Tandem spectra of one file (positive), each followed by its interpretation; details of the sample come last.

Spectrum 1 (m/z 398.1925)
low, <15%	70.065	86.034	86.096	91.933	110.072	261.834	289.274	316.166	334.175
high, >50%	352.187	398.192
Neutral losses: CH2O2 to 352.187. Ranked ion formulas (unconfirmed): C18H28N3O7+ (score 0.65, explains 76%). If right, neutral C18H27N3O7, [M+H]+. Under C18H28N3O7+: assigned ions: 352.187 C17H26N3O5+, 334.175 C17H24N3O4+, 316.166 C17H22N3O3+, 110.072 C5H8N3+, 86.096 C5H12N+, 70.065 C4H8N+. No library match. RT = 2.2 min

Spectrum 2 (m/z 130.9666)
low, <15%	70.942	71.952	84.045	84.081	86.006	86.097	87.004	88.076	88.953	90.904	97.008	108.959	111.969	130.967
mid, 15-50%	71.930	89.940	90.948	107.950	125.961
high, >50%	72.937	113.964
Reads as inorganic or metal-containing ion. Estimated probability 0.80. RT = 2.2 min

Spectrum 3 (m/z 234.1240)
low, <15%	59.945	68.043	89.047	154.865
mid, 15-50%	216.113 [C12H14N3O+ loss of H2O]
high, >50%	234.124 [precursor]
Likely formula C12H15N3O2 ([M+H]+, ion C12H16N3O2+). Estimated probability 0.80. RT = 2.3 min

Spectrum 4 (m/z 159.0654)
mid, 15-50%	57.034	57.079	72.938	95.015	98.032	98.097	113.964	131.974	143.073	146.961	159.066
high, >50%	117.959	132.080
Reads as inorganic or metal-containing ion. A better scan would help confirm this. Estimated probability 0.78. RT = 2.3 min

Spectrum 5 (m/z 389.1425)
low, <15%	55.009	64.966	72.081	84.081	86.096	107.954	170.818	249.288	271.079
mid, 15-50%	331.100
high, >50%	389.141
By mass alone: 86.096 C5H12N+, 84.081 C5H10N+, 72.081 C4H10N+. Commonly read as 86.096 (leucine or isoleucine immonium), 84.081 (lysine or pipecolate immonium), though other structures fit. Formula: undetermined. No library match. RT = 2.3 min

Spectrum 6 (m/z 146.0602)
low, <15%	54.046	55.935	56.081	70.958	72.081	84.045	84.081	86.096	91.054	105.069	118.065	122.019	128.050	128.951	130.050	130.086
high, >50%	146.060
The ion is C9H8NO+. RT = 2.3 min

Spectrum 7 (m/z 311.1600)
low, <15%	55.055 [C4H7+]	84.081 [C5H10N+]	101.060 [C5H9O2+]	104.099	158.875	193.098 [C10H13N2O2+ loss of C5H10O3]
mid, 15-50%	211.107 [C10H15N2O3+ loss of C5H8O2]
high, >50%	311.161 [precursor]
Tentative composition C15H23N2O5+. A better scan would help confirm this. Estimated probability 0.70. RT = 2.3 min

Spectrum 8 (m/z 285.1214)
low, <15%	55.055 [C4H7+]	70.065 [C4H8N+]	124.132
mid, 15-50%	86.097 [C5H12N+ loss of C9H6NNaO3]	101.060 [C5H9O2+ loss of C9H9N2NaO]	168.102 [C9H14NO2+ loss of C5H4NNaO]	186.092 [C12H12NO+ loss of C2H6NNaO2]	255.111 [C13H16N2NaO2+ loss of CH2O]
high, >50%	285.122 [precursor]
Likely formula C14H18N2O3 ([M+Na]+, ion C14H18N2NaO3+). A better scan would help confirm this. Estimated probability 0.74. RT = 2.3 min

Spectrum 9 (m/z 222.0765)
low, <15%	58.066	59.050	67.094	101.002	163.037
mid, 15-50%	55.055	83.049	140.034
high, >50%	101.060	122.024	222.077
Ranked ion formulas (unconfirmed): C11H12NO4+ (score 0.81, explains 86%). If right, neutral C11H11NO4, [M+H]+. Under C11H12NO4+: peaks explained: 140.034 C6H6NO3+, 122.024 C6H4NO2+, 101.060 C5H9O2+, 83.049 C5H7O+, 59.050 C3H7O+, 58.066 C3H8N+, 55.055 C4H7+. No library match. RT = 2.3 min

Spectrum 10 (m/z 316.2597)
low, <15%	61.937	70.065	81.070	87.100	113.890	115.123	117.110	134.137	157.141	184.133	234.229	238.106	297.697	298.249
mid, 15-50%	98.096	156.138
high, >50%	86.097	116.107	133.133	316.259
Ranked ion formulas (unconfirmed): C16H34N3O3+ (score 0.84, explains 79%). If right, neutral C16H33N3O3, [M+H]+. Under C16H34N3O3+: peaks explained: 184.133 C10H18NO2+, 156.138 C9H18NO+, 133.133 C6H17N2O+, 116.107 C6H14NO+, 98.096 C6H12N+, 86.097 C5H12N+. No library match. RT = 2.3 min

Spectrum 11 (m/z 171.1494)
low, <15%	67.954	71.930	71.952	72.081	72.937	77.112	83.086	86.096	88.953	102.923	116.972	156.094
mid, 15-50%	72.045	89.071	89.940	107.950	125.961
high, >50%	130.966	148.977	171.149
Tentative composition C9H19N2O+. Much of the strong signal is not assigned to this ion. RT = 2.4 min

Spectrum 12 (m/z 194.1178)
low, <15%	71.952	105.070	107.049 [C7H7O+ loss of C4H9NO]	111.968	112.978	121.065	123.091	133.101 [C10H13+ loss of CH3NO2]	134.105	136.047
mid, 15-50%	58.066 [C3H8N+ loss of C8H8O2]
high, >50%	135.044 [C8H7O2+ loss of C3H9N]	194.118 [precursor]
Tentatively (4-carboxyphenyl)methyl-trimethylazanium, C[N+](C)(C)Cc1ccc(C(=O)O)cc1 (C11H16NO2, [M]+). Estimated probability 0.57. RT = 2.4 min.
Structure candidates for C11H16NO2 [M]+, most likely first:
- 0.57 (4-carboxyphenyl)methyl-trimethylazanium, C[N+](C)(C)Cc1ccc(C(=O)O)cc1
- 0.06 (3-carboxyphenyl)methyl-trimethylazanium, C[N+](C)(C)Cc1cccc(C(=O)O)c1
- 0.37 other

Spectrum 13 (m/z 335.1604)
low, <15%	84.081 [C5H10N+]	86.096 [C5H12N+]	101.060 [C5H9O2+]	135.054	208.927
mid, 15-50%	235.108 [C12H15N2O3+ loss of C5H8O2]
high, >50%	335.160 [precursor]
Likely formula C17H22N2O5 ([M+H]+, ion C17H23N2O5+). A better scan would help confirm this. Estimated probability 0.75. RT = 2.4 min

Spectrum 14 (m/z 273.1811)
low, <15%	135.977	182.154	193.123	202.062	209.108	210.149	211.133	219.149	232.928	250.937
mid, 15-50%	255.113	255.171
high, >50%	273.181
Tentative composition C13H25N2O4+. RT = 2.4 min

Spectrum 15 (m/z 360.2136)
low, <15%	57.965	63.007 [CH3O3+]	70.065 [C4H8N+]	99.092 [C5H11N2+]	132.102 [C6H14NO2+]	197.129 [C10H17N2O2+ loss of C6H13NO4]	251.109	278.030	326.140
mid, 15-50%	86.097 [C5H12N+]	102.055 [C4H8NO2+]	229.119 [C10H17N2O4+ loss of C6H13NO2]	243.134 [C11H19N2O4+ loss of C5H11NO2]
high, >50%	72.081 [C4H10N+]	201.123 [C9H17N2O3+ loss of C7H13NO3]
Likely formula C16H29N3O6 ([M+H]+, ion C16H30N3O6+). Estimated probability 0.94. RT = 2.4 min.
Structure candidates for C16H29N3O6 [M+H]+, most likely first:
- 0.07 Val-Glu-Ile, CCC(C)C(NC(=O)C(CCC(=O)O)NC(=O)C(N)C(C)C)C(=O)O
- 0.03 Glu-Val-Ile, CCC(C)C(NC(=O)C(NC(=O)C(N)CCC(=O)O)C(C)C)C(=O)O
- 0.90 other

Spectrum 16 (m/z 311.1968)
low, <15%	65.997 [C3NO+]	77.874	84.081 [C5H10N+]	85.010	86.097 [C5H12N+]	91.912	92.099	206.039	211.145 [C11H19N2O2+ loss of C5H8O2]
high, >50%	311.196 [precursor]
Tentative composition C16H27N2O4+. A better scan would help confirm this. Estimated probability 0.79. RT = 2.4 min.
Structure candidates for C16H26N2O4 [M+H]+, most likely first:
- 0.21 CC(C)CC1C(=O)N2CCCC2C2(O)OC(C(C)C)C(=O)N12
- 0.03 CC(C)CC1NC(=O)C(C(C)C)OC(=O)C2CCCN2C1=O (in silico)
- 0.76 other

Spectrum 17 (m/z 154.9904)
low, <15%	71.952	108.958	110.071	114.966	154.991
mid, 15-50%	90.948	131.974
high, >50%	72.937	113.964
Reads as inorganic or metal-containing ion. Estimated probability 0.80. RT = 2.5 min

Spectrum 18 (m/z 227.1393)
low, <15%	54.045	70.006	84.081 [C5H10N+ loss of C6H9NO3]	97.029 [C5H5O2+ loss of C6H14N2O]	106.043	114.055 [C5H8NO2+ loss of C6H11NO]	193.940
mid, 15-50%	126.055 [C6H8NO2+ loss of C5H11NO]	199.087
high, >50%	86.096 [C5H12N+ loss of C6H7NO3]	157.061 [C6H9N2O3+ from *C1(CC)C(=O)NC(=O)NC1=O]
Likely pentobarbital, CCCC(C)C1(CC)C(=O)NC(=O)NC1=O (C11H18N2O3, [M+H]+). Estimated probability 0.73. RT = 2.5 min.
Structure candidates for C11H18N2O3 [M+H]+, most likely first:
- 0.73 pentobarbital, CCCC(C)C1(CC)C(=O)NC(=O)NC1=O
- 0.05 5-ethyl-5-pentan-3-yl-1,3-diazinane-2,4,6-trione, CCC(CC)C1(CC)C(=O)NC(=O)NC1=O
- 0.22 other

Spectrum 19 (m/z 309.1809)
low, <15%	70.065 [C4H8N+]	101.060 [C5H9O2+]	134.060 [C8H8NO+ loss of C8H17NO3]	167.987	172.107	228.883	229.789
mid, 15-50%	209.129 [C11H17N2O2+ loss of C5H8O2]
high, >50%	309.181 [precursor]
Likely formula C16H24N2O4 ([M+H]+, ion C16H25N2O4+). Estimated probability 0.71. RT = 2.5 min

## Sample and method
Species: Rattus norvegicus
Mass spectrometer: Q Exactive
Extract: 50% MeOH
Setting: site MI
Method: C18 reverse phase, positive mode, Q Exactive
Material: cecum
Dataset: CMI - SEED - Cecum Metabolomics
